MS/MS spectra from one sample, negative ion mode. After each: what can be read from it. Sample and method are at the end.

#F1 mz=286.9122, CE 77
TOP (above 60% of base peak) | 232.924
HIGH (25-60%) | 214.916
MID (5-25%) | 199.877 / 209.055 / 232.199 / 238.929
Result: Likely inorganic or metal-containing ion. It comes off at 15.8 min.

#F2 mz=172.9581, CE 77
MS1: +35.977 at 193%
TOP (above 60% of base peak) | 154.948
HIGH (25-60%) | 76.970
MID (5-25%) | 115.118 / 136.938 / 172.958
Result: Ion formula probably C2H5O5S2-. This ion alone may not settle the call. It comes off at 15.8 min.
Annotated peaks: 172.958: C2H5O5S2- precursor; 154.948: C2H3O4S2- (H2O lost); 136.938: C2HO3S2- (2 H2O lost); 76.970: CHO2S- (CH4O3S lost)

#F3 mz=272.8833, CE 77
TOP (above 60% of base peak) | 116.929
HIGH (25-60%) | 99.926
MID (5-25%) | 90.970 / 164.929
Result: Likely inorganic or metal-containing ion. It comes off at 15.8 min.

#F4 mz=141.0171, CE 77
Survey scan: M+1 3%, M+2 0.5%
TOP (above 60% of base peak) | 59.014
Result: Ion formula probably C4H6NaO4-. This ion alone may not settle the call. It comes off at 15.9 min.
Annotated peaks: 59.014: C2H3O2- (C2H3NaO2 lost)

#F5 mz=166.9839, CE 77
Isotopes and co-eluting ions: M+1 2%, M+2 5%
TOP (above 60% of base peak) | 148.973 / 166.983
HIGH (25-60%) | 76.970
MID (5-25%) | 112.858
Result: Ion formula probably C4H7O3S2-. This scan alone may not settle the call. It comes off at 15.9 min.
Annotated peaks: 166.983: C4H7O3S2- precursor; 148.973: C4H5O2S2- (H2O lost); 76.970: CHO2S- (C3H6OS lost)

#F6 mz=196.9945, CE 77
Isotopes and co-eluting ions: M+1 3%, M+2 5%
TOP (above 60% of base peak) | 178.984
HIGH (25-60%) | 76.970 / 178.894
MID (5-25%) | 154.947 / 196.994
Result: Likely inorganic or metal-containing ion. It comes off at 15.9 min.

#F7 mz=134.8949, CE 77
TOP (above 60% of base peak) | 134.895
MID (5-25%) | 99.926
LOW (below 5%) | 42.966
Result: Likely inorganic or metal-containing ion. This scan alone may not settle the call. It comes off at 15.9 min.

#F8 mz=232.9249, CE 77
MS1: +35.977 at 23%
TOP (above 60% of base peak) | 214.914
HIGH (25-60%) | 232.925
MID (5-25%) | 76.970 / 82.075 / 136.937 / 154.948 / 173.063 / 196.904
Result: Likely inorganic or metal-containing ion. It comes off at 15.9 min.

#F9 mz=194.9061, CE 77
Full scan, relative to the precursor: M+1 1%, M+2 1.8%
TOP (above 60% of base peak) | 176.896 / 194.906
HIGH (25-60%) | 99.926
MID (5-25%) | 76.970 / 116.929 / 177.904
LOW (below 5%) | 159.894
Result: Likely inorganic or metal-containing ion. It comes off at 15.9 min.

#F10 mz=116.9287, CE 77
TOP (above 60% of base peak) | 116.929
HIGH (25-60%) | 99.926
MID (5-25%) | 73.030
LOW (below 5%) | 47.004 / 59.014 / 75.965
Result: Not annotated. It comes off at 15.9 min.

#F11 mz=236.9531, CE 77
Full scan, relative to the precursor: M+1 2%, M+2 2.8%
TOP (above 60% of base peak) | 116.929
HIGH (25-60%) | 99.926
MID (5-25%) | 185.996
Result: Probably not a sample metabolite as such: iron adduct ion, FeC5H9O5S-. It comes off at 15.9 min.

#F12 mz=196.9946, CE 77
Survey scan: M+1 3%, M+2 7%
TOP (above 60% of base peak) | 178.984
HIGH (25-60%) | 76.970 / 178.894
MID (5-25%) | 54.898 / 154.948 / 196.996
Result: Likely inorganic or metal-containing ion. It comes off at 15.9 min.

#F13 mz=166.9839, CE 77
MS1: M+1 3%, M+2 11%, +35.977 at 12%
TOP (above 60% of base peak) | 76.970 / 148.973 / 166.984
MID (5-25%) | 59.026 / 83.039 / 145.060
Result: Ion formula probably C4H7O3S2-. This scan alone may not settle the call. It comes off at 15.9 min.
Annotated peaks: 166.984: C4H7O3S2- precursor; 148.973: C4H5O2S2- (H2O lost); 76.970: CHO2S- (C3H6OS lost)

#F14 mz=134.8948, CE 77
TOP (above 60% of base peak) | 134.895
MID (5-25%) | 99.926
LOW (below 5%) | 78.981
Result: Likely inorganic or metal-containing ion. This scan alone may not settle the call. It comes off at 15.9 min.

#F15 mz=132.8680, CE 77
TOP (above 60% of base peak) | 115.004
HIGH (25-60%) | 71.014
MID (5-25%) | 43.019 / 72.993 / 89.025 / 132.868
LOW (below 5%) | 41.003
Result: Unknown. The spectrum may be mixed. It comes off at 15.9 min.

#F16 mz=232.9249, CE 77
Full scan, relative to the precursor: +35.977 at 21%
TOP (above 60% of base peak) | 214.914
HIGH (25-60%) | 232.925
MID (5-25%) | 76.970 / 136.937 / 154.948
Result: Likely inorganic or metal-containing ion. It comes off at 15.9 min.

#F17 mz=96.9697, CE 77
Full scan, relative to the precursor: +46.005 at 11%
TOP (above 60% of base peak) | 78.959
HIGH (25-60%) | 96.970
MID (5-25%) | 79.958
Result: Ion formula probably CH2ClO3-. This scan alone may not settle the call. It comes off at 15.9 min.
Structure candidates for CH3ClO3 [M-H]-, most likely first: chloromethanetriol, OC(O)(O)Cl, p=21%; not listed, p=79%
Annotated peaks: 96.970: CH2ClO3- precursor; 78.959: CClO2- (H2O lost)

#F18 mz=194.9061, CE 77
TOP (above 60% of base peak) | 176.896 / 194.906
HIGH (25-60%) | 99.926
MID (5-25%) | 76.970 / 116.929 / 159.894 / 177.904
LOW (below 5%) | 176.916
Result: Likely inorganic or metal-containing ion. It comes off at 15.9 min.

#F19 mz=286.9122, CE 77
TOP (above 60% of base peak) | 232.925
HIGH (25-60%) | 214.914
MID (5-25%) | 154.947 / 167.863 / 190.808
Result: Likely inorganic or metal-containing ion. This scan alone may not settle the call. It comes off at 16.0 min.

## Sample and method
Mass spectrometer: Thermo Orbitrap Exploris 240
Run type: pooled QC
Sample: material: Bacterial cells
Dataset: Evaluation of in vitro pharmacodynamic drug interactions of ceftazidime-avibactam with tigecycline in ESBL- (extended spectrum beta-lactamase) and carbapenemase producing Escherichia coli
